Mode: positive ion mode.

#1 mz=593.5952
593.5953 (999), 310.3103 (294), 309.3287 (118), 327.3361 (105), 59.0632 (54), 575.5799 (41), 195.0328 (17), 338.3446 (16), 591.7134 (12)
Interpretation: Tentatively CCCCCCCCCCCCCCCCCC(=O)NCCNC(=O)CCCCCCCCCCCCCCCCC or a related isomer (C38H76N2O2, [M+H]+). A better scan would help confirm this. Retention time: 8.3 min.
Candidates for C38H76N2O2 [M+H]+, with the chance of each: CCCCCCCCCCCCCCCCCC(=O)NCCNC(=O)CCCCCCCCCCCCCCCCC: 57%; something else: 43%
Peak assignments: 593.5953 C38H77N2O2+ (precursor); 327.3361 C20H43N2O+; 310.3103 C20H40NO+

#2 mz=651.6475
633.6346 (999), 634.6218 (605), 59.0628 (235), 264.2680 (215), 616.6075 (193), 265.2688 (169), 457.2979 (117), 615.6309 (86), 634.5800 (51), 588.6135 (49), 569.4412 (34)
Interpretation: Best ion formula, uncertain: C42H84NO3+. The selected precursor is its M+1 isotope peak. Retention time: 8.4 min.

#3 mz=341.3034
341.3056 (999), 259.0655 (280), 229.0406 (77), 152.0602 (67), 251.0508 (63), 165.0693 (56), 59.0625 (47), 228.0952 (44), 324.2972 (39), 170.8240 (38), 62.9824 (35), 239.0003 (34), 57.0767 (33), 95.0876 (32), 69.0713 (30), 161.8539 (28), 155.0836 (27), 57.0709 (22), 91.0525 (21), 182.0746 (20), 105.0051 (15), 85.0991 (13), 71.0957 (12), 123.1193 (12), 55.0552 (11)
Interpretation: Best ion formula, uncertain: C21H41O3+. A better scan would help confirm this. Retention time: 8.5 min.

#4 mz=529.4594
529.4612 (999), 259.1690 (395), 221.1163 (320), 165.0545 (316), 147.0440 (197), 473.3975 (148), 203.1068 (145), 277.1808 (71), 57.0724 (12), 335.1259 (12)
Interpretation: Tentatively CCCCCCCCCCCCCCCCCCOC(=O)C=Cc1cc(C(C)(C)C)c(O)c(C(C)(C)C)c1 or a related isomer (C35H60O3, [M+H]+). Likely class: Fatty Acyls. Retention time: 8.5 min.
Candidates for C35H60O3 [M+H]+, with the chance of each: CCCCCCCCCCCCCCCCCCOC(=O)C=Cc1cc(C(C)(C)C)c(O)c(C(C)(C)C)c1: 69%; something else: 31%
Peak assignments: 529.4612 C35H61O3+ (precursor); 473.3975 C31H53O3+ (C4H8 lost); 277.1808 C17H25O3+; 259.1690 C17H23O2+; 221.1163 C13H17O3+; 203.1068 C13H15O2+; 165.0545 C9H9O3+; 147.0440 C9H7O2+

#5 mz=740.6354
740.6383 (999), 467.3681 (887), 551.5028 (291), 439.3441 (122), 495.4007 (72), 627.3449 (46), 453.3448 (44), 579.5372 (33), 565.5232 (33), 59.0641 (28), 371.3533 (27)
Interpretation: Best ion formula, uncertain: C44H86NO7+. A better scan would help confirm this. Retention time: 8.5 min.

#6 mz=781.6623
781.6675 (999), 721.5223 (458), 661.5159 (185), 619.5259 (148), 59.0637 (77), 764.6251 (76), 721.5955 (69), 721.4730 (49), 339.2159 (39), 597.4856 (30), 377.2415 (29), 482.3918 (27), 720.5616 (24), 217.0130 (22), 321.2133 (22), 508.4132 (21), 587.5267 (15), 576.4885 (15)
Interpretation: Best ion formula, uncertain: C46H89N2O7+. This ion alone may not settle the call. Retention time: 8.5 min.

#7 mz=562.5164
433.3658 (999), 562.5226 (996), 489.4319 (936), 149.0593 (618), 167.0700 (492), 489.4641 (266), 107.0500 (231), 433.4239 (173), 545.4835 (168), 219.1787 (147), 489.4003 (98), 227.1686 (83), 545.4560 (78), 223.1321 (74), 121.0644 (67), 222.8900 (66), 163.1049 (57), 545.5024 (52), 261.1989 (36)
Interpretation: Likely formula C36H64O3 ([M+NH4]+, ion C36H68NO3+). Retention time: 8.5 min.
Candidates for C36H64O3 [M+NH4]+, with the chance of each: nonadecyl 3-(3,5-ditert-butyl-4-hydroxyphenyl)propanoate, CCCCCCCCCCCCCCCCCCCOC(=O)CCc1cc(C(C)(C)C)c(O)c(C(C)(C)C)c1 (in silico): 15%; something else: 85%
Peak assignments: 562.5226 C36H68NO3+ (precursor); 489.4641 C33H61O2+ (C3H7NO lost); 489.4319 C32H57O3+ (C4H11N lost); 433.3658 C28H49O3+ (C8H19N lost); 223.1321 C13H19O3+; 167.0700 C9H11O3+; 149.0593 C9H9O2+; 121.0644 C8H9O+; 107.0500 C7H7O+

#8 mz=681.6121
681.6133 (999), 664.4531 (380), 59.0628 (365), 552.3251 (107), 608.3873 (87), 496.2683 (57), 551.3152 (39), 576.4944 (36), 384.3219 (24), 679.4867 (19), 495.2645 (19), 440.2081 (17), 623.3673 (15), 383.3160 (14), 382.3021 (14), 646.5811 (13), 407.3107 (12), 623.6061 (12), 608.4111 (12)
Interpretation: Best ion formula, uncertain: C41H81N2O5+. A better scan would help confirm this. Retention time: 8.6 min.

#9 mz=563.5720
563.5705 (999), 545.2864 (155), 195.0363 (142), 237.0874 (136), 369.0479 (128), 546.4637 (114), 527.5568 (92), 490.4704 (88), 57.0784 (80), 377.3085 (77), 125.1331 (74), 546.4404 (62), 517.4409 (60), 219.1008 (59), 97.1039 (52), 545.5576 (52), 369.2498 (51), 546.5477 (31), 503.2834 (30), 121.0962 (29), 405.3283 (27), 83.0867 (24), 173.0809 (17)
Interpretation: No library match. No formula scored well. Neutral losses: NH3 to 546.5477. Small ions: 125.1331 C9H17+, 121.0962 C4H13N2O2+. Retention time: 8.6 min.

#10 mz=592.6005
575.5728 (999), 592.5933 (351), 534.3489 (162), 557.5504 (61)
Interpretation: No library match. Candidate ion formulas, none certain: C39H78NO2+ (53% of fragment height). Retention time: 8.6 min.

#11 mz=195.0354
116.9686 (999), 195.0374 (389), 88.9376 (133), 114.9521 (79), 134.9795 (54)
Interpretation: Reads as inorganic or metal-containing ion. Retention time: 8.7 min.

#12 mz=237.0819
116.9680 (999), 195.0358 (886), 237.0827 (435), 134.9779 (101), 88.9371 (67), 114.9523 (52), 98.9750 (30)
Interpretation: Probably not a sample metabolite as such: calcium adduct ion, CaC8H21O3S+. Retention time: 8.7 min.

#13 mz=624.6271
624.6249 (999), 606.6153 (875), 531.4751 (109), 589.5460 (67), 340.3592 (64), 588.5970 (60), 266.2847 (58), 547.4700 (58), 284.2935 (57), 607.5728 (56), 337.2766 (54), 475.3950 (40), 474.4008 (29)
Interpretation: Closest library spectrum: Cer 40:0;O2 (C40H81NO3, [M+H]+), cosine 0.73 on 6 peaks; too weak to name it. Candidate ion formulas, none certain: C40H82NO3+ (49% of fragment height). Top candidate: [M+H]+ of C40H81NO3. If C40H82NO3+: main product ions: 606.6153 C40H80NO2+, 340.3592 C22H46NO+, 284.2935 C18H38NO+, 266.2847 C18H36N+. Retention time: 8.7 min.

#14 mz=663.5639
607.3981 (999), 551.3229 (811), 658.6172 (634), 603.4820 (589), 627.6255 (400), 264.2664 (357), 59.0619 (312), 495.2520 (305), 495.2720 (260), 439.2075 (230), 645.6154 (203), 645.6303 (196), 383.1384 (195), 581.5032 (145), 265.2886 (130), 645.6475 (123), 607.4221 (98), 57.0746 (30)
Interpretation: Best ion formula, uncertain: C40H75N2O5+. Retention time: 8.8 min.

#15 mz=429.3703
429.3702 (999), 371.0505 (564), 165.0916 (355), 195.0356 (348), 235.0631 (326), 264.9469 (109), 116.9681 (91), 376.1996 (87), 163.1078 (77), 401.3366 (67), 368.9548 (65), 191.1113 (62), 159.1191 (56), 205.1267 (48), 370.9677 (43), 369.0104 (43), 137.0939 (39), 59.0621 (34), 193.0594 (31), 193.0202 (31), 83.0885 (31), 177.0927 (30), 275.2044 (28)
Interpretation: Best ion formula, uncertain: C29H49O2+. The call may need more than this one scan. Retention time: 8.8 min.

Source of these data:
Source: Mus musculus
Material: Plasma
Genotype: db/db diabetic
Method: positive ion mode
Health: diabetic
Data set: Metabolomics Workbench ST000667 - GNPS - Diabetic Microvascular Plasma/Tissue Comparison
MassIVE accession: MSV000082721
